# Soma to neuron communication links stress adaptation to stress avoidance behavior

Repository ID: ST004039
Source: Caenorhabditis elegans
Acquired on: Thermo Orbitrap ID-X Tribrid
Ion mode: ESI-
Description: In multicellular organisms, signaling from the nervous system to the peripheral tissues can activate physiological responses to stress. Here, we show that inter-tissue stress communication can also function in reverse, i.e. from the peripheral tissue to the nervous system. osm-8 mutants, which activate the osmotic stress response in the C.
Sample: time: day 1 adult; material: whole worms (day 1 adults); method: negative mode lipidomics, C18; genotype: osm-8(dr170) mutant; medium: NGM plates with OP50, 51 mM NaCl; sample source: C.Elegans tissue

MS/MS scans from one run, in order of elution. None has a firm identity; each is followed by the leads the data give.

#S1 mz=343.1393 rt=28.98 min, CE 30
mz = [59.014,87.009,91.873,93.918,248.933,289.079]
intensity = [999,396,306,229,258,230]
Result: Ion formula C16H23O8-; adduct and structure open. A better scan would help confirm this. Estimated probability 0.95. The spectrum may be mixed.
Peak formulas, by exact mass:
87.009 C3H3O3-
59.014 C2H3O2-

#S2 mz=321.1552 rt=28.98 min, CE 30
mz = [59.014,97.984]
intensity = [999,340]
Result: Ion formula C14H25O8-; adduct and structure open. A better scan would help confirm this. Estimated probability 0.94.
Peak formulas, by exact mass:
59.014 C2H3O2-

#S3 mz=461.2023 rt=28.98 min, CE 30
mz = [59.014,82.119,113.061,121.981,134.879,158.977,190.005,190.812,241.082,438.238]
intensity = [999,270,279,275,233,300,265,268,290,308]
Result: Tentative composition C21H33O11-. A better scan would help confirm this. The spectrum may be mixed.

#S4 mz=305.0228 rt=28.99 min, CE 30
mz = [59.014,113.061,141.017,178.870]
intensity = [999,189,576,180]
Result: Likely salt cluster ion: C8H12O8Na3-. Estimated probability 0.97. The spectrum may be mixed.

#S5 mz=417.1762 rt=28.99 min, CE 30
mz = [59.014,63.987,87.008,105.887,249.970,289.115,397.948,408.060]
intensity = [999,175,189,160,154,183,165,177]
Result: Tentative composition C19H29O10-. A better scan would help confirm this. Estimated probability 0.85. The spectrum may be mixed.
Peak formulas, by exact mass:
87.008 C3H3O3-
59.014 C2H3O2-

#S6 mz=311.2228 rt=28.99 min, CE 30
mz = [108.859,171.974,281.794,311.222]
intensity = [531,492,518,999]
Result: Tentative composition C18H31O4-. A better scan would help confirm this. The spectrum may be mixed.

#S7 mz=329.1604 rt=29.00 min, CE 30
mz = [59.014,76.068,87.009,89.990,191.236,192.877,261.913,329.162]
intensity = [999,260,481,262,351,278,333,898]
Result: Ion formula C16H25O7-; adduct and structure open. A better scan would help confirm this. The spectrum may be mixed.

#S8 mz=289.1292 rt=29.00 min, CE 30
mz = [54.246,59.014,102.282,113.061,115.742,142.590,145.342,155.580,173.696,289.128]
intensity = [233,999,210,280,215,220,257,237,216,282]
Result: Tentative composition C13H21O7-. Much of the strong signal is not assigned to this ion.

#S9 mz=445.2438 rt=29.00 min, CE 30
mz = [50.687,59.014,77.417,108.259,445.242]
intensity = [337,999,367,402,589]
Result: Tentative composition C22H37O9-. A better scan would help confirm this. The spectrum may be mixed.

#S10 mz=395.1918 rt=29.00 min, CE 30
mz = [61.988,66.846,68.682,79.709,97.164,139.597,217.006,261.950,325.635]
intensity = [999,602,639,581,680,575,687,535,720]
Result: Tentative composition C17H31O10-. A better scan would help confirm this. Much of the strong signal is not assigned to this ion.

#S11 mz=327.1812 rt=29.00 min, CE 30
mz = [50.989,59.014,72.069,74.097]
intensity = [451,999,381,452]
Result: Tentative composition C17H27O6-. A better scan would help confirm this. The spectrum may be mixed.

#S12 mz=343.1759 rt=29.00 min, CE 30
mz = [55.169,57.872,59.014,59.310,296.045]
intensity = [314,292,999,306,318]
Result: Ion formula C17H27O7-; adduct and structure open. A better scan would help confirm this. The spectrum may be mixed.

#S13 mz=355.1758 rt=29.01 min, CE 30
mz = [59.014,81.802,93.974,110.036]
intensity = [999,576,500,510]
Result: Ion formula C18H27O7-; adduct and structure open. Another ion of the same compound would help confirm this. Estimated probability 0.96. The spectrum may be mixed.
Peak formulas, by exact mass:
110.036 C6H6O2-•
59.014 C2H3O2-

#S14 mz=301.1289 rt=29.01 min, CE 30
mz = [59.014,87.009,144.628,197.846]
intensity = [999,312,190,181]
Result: Ion formula C14H21O7-; adduct and structure open. Estimated probability 0.94. The spectrum may be mixed.
Peak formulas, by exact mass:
87.009 C3H3O3-
59.014 C2H3O2-

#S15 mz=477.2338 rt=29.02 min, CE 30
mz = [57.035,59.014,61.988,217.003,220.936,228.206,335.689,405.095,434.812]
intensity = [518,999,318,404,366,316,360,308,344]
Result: Tentative composition C22H37O11-. A better scan would help confirm this. Much of the strong signal is not assigned to this ion. The spectrum may be mixed.

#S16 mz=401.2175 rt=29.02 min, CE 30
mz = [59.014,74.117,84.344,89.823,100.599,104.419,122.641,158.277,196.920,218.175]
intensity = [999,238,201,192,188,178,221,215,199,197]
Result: Ion formula C20H33O8-; adduct and structure open. Much of the strong signal is not assigned to this ion. The spectrum may be mixed.
